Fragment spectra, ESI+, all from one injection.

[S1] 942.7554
s (>33%): 621.6162 [C41H81O3+],925.9330,623.5972 [C40H79O4+],597.5887. m (8-33%): 647.6144 [C46H79O+],311.3147,645.6136,337.3380,925.2986,595.5588. w (<8%): 907.9026,339.3235,671.6328 [C45H83O3+],599.5944,269.2869,625.6429,649.6794,643.5906,619.6476,317.2786,335.3010,287.2601.
Identity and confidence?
Ion formula probably C61H100NO6+. Retention 26.3 min.

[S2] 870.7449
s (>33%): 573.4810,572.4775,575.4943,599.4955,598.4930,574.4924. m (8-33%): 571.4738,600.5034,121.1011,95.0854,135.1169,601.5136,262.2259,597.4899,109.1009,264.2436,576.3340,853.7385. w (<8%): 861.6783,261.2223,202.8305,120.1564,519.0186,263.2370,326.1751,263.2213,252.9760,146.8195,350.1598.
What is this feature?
Ion formula probably C55H98NO6+. The selected precursor is its M+2 isotope peak. Retention 26.4 min.

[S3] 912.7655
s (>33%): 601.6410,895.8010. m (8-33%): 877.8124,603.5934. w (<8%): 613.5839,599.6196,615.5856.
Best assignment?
Ion formula probably C57H102NO7+. This scan alone may not settle the call. Retention 26.4 min.

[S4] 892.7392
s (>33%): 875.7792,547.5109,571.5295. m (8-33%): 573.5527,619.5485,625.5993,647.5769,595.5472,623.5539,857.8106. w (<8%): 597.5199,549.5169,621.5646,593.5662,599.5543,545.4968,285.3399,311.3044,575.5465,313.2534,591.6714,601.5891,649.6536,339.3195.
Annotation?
Ion formula probably C57H98NO6+. Retention 26.5 min.

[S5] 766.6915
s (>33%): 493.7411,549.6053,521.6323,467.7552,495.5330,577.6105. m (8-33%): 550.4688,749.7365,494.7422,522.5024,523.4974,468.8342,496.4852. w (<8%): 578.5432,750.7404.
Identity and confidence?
Ion formula probably C47H92NO6+. This scan alone may not settle the call. Retention 26.6 min.

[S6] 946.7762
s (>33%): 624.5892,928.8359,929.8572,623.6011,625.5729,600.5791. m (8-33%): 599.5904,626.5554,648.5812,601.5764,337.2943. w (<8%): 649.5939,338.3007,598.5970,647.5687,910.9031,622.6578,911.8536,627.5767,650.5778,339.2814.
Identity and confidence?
Ion formula probably C61H102NO6+. The selected precursor is its M+2 isotope peak. Retention 26.6 min.

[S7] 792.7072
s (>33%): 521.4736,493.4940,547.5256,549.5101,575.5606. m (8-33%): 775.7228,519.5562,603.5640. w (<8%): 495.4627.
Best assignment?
Ion formula C49H94NO6+; adduct and structure open. This scan alone may not settle the call. Retention 26.6 min.

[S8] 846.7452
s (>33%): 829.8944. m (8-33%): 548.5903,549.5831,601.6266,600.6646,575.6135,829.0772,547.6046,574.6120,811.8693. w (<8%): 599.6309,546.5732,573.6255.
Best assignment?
Ion formula probably C53H98NO6+. The selected precursor is its M+2 isotope peak. Retention 26.8 min.

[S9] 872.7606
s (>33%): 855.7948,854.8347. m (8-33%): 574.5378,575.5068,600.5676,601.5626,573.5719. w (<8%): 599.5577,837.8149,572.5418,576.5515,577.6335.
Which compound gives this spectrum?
Ion formula C55H100NO6+; adduct and structure open. The selected precursor is its M+2 isotope peak. Retention 26.8 min.

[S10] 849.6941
s (>33%): 849.6952 [C53H94NaO6+ precursor]. m (8-33%): 569.4555,547.4736 [C35H63O4+]. w (<8%): 621.4868 [C39H66NaO4+],571.4721,599.5046 [C39H67O4+],595.4714,573.4886 [C37H65O4+],593.4559 [C37H62NaO4+],549.4886 [C35H65O4+],570.4591,567.4398,548.4771,545.4573 [C35H61O4+],622.4903,95.0855 [C7H11+],600.5084,572.4752,596.4748,109.1013 [C8H13+],263.2377 [C18H31O+],121.1013 [C9H13+],594.4600,303.2300 [C18H32NaO2+],123.1170 [C9H15+],597.4866,574.4921,135.1170 [C10H15+],623.5012 [C39H68NaO4+],550.4921,575.5051 [C37H67O4+],601.5196,137.1328 [C10H17+],211.2055 [C14H27O+],237.2219 [C16H29O+],149.1328 [C11H17+].
Which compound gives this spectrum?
Ion formula probably C53H94NaO6+. Retention 26.8 min.

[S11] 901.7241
s (>33%): 621.5947 [C42H78NaO+]. w (<8%): 623.5767,883.8949,622.5663,619.6205 [C45H79+],599.6206.
Best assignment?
Ion formula probably C57H98NaO6+. Retention 26.9 min.

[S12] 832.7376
s (>33%): 535.5083 [C35H67O3+],815.7832,573.5233 [C38H69O3+],561.5152,587.5569. m (8-33%): 547.5101 [C36H67O3+],559.5187,533.5023,601.5548 [C40H73O3+],797.7699,575.5347. w (<8%): 537.4933,549.5267 [C36H69O3+],577.5339,545.4754,589.5586,563.5116.
Best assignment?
Ion formula probably C52H98NO6+. (p = 0.65). Retention 27.0 min.

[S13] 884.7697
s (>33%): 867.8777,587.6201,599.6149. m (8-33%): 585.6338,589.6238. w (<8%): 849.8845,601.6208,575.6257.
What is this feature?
Ion formula probably C56H102NO6+. Much of the strong signal is not assigned to this ion. Retention 27.1 min.

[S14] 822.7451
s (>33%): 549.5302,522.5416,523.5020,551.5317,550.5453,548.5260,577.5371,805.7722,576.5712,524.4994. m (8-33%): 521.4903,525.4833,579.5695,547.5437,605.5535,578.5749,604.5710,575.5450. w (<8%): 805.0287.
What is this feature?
Ion formula C51H98NO6+; adduct and structure open. The selected precursor is its M+2 isotope peak. Retention 27.2 min.

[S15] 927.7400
s (>33%): 927.7435 [C59H100NaO6+ precursor]. m (8-33%): 647.5023,623.5036,645.4868,601.5205 [C39H69O4+]. w (<8%): 625.5201 [C41H69O4+],671.5024 [C43H68NaO4+],648.5069,624.5064,575.5048 [C37H67O4+],646.4911,597.4870,649.5215 [C43H69O4+],95.0855 [C7H11+],602.5244,339.2900 [C21H39O3+],337.2747 [C21H37O3+],327.2302 [C20H32NaO2+],626.5244,109.1013 [C8H13+],121.1013 [C9H13+],672.5057,263.2376 [C18H31O+],135.1171 [C10H15+],91.0540 [C7H7+],123.1170 [C9H15+],265.2529 [C18H33O+],93.0698 [C7H9+],650.5249,133.1014 [C10H13+],119.0857 [C9H11+],576.5092,149.1328 [C11H17+],107.0855 [C8H11+],203.1800 [C15H23+],147.1175 [C11H15+].
Which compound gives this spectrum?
Ion formula probably C59H100NaO6+. Retention 27.2 min.

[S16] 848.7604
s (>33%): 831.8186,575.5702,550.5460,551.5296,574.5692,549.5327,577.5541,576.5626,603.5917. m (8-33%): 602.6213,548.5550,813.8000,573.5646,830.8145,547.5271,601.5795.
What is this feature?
Ion formula probably C53H100NO6+. The selected precursor is its M+2 isotope peak. Retention 27.2 min.

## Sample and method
Mass spectrometer: LTQ Velos ETD
Run type: pooled QC
Method: LC-MS/MS lipidomics positive mode
Study: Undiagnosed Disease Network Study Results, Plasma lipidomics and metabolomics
